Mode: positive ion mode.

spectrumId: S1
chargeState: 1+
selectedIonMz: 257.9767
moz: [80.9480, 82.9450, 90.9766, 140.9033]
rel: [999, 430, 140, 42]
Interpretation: Likely inorganic or metal-containing ion. tR 0.3 min.

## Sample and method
Organism: Escherichia coli
Instrument: Q Exactive
Preparation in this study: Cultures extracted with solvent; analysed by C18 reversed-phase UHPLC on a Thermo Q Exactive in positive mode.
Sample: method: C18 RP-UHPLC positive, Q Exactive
Project: cheese cultures - Jan 2018
Repository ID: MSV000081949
